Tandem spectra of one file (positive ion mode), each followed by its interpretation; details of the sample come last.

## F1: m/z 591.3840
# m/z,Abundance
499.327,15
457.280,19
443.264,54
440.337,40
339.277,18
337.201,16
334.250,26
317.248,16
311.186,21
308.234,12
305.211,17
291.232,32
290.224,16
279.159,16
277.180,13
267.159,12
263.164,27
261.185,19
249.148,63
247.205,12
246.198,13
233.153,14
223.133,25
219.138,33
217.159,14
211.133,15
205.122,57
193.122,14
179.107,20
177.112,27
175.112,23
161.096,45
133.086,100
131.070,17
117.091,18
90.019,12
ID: Fragments with one fitting formula: 133.086 C6H13O3+, 131.070 C6H11O3+, 117.091 C6H13O2+. Ranked ion formulas (unconfirmed): C29H55N2O10+ (100% of fragment height). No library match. RT = 17.4 min

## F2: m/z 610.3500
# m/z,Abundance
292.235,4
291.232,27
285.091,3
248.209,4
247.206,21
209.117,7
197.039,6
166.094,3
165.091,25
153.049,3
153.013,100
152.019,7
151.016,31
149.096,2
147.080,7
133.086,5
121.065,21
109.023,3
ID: Fragments with one fitting formula: 133.086 C6H13O3+, 121.065 C8H9O+. No formula scored well. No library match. RT = 17.5 min

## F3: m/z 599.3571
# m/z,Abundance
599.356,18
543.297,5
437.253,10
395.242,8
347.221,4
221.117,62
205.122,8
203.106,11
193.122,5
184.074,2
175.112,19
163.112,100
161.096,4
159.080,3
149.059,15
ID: Ranked ion formulas (unconfirmed): C35H51O8+ (98% of fragment height). Top candidate: [M+H]+ of C35H50O8. If C35H51O8+: fragment formulas: 543.297 C31H43O8+, 437.253 C24H37O7+, 395.242 C22H35O6+, 347.221 C21H31O4+, 221.117 C13H17O3+, 205.122 C13H17O2+, 203.106 C13H15O2+, 193.122 C12H17O2+, 175.112 C12H15O+, 163.112 C11H15O+, 149.059 C9H9O2+. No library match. RT = 17.6 min

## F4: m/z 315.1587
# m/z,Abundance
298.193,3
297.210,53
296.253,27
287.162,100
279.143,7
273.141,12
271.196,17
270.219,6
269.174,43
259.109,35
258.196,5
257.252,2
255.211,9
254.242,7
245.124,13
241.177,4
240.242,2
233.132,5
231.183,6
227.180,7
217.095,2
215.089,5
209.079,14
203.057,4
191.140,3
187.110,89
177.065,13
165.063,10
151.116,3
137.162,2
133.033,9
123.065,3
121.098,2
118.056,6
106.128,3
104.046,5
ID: Best ion formula, uncertain: C19H23O4+. A better scan would help confirm this. Some main peaks are unassigned, so the spectrum may be mixed. RT = 17.6 min

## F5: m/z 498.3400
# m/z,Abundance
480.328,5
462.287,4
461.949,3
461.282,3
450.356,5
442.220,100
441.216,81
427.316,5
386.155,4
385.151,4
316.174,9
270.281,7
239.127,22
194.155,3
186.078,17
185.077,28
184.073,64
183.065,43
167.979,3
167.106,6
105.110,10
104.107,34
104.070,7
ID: Fragments with one fitting formula: 104.107 C5H14NO+, 104.070 C4H10NO2+. No formula scored well. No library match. RT = 17.8 min

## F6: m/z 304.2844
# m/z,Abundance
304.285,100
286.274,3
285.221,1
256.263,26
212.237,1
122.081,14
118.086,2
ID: Tentatively N,N-bis(2-hydroxyethyl)tridecan-1-amine oxide, CCCCCCCCCCCCC[N+]([O-])(CCO)CCO or a related isomer (C17H37NO3, [M+H]+). RT = 17.9 min.
Fragment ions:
m/z 118.086 C5H12NO2+ loss of C12H26O
m/z 122.081 C4H12NO3+ loss of C13H26
m/z 256.263 C16H34NO+ loss of CH4O2
m/z 286.274 C17H36NO2+ loss of H2O
m/z 304.285 C17H38NO3+ precursor
Ranked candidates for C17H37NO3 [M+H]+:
0.40 N,N-bis(2-hydroxyethyl)tridecan-1-amine oxide, CCCCCCCCCCCCC[N+]([O-])(CCO)CCO
0.60 other

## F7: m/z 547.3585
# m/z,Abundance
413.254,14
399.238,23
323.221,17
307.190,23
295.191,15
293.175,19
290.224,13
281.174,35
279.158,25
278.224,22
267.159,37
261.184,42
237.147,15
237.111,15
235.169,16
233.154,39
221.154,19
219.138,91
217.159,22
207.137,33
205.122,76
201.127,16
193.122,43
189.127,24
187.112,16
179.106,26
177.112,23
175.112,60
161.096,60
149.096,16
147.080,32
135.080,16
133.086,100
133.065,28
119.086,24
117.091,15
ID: Fragments with one fitting formula: 135.080 C9H11O+, 119.086 C9H11+. Ranked ion formulas (unconfirmed): C27H51N2O9+ (96% of fragment height). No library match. RT = 18.0 min

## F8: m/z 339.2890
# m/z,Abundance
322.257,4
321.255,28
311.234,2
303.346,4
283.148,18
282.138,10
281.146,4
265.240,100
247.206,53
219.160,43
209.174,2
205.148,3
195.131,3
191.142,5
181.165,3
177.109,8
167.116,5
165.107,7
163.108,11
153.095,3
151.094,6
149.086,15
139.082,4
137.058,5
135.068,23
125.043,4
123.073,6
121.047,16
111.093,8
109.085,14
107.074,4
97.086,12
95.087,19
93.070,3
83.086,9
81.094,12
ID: Composition C21H39O3+; not identified further. A better scan would help confirm this. Some main peaks are unassigned, so the spectrum may be mixed. RT = 18.2 min

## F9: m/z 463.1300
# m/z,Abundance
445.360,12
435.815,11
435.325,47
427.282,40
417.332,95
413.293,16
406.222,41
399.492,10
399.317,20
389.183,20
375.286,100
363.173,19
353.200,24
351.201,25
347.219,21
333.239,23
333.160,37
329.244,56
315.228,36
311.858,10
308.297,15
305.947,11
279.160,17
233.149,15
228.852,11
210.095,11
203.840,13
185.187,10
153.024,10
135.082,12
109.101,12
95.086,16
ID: Fragments with one fitting formula: 109.101 C8H13+, 95.086 C7H11+. No formula scored well. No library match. RT = 18.2 min

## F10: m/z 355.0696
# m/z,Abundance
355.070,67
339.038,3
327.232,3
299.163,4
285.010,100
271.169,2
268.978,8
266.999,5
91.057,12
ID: Reads as siloxane background ion. RT = 18.2 min

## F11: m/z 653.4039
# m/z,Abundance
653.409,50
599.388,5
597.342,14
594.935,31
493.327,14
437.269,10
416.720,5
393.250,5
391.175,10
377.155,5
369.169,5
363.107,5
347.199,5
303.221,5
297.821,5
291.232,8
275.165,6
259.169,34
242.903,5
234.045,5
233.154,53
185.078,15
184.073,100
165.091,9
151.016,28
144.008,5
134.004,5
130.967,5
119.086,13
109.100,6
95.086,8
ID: Precursor loses C4H8 to 597.342. Fragments with one fitting formula: 119.086 C9H11+, 95.086 C7H11+. No formula scored well. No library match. RT = 18.6 min

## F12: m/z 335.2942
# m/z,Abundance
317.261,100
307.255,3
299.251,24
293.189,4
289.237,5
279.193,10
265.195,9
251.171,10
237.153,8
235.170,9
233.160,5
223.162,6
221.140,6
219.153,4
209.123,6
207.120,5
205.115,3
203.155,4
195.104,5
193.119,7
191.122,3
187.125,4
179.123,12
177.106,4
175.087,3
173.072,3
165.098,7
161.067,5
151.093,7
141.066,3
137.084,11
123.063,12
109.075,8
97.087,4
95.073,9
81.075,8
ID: Composition C22H39O2+; not identified further. A better scan would help confirm this. Some main peaks are unassigned, so the spectrum may be mixed. RT = 18.7 min

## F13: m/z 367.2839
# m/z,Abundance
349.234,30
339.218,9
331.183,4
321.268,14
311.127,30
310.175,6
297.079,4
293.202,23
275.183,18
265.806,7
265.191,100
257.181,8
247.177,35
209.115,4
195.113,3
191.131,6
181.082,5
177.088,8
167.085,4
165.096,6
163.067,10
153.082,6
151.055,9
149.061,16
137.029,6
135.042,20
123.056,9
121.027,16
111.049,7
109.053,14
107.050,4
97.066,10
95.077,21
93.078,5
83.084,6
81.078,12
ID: Best ion formula, uncertain: C22H39O4+. A better scan would help confirm this. Some main peaks are unassigned, so the spectrum may be mixed. RT = 18.7 min

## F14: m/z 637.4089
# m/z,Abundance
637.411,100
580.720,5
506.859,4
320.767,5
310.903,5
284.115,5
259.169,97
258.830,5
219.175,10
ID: Ranked ion formulas (unconfirmed): C39H57O7+ (50% of fragment height). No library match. RT = 19.0 min

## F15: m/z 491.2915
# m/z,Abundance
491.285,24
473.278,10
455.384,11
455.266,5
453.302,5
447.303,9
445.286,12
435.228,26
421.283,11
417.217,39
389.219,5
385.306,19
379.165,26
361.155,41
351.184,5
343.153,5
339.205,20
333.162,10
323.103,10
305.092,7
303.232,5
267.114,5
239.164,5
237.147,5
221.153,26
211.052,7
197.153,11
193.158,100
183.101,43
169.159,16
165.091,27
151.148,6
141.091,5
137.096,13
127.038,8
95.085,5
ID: Precursor loses CH2O2 to 445.286, C4H8 to 435.228. Fragments with one fitting formula: 169.159 C11H21O+, 151.148 C11H19+. Ranked ion formulas (unconfirmed): C30H39N2O4+ (85% of fragment height). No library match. RT = 19.2 min

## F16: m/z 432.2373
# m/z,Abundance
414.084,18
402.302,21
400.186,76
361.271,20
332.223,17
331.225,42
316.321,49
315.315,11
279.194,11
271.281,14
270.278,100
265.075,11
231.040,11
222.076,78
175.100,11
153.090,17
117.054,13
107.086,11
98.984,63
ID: Best ion formula, uncertain: C24H34NO6+. A better scan would help confirm this. RT = 19.2 min

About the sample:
Organism or sample type: Homo sapiens
Acquired on: LTQ Orbitrap Velos
Preparation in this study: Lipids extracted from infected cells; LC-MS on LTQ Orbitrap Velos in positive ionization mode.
Treatment: icSARS-CoV infection
Dose: MOI 5
Time: 48 h post-infection
Strain: 2B4
Material: cells
Method: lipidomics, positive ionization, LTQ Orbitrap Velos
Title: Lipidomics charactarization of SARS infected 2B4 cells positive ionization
Tags: proteomics
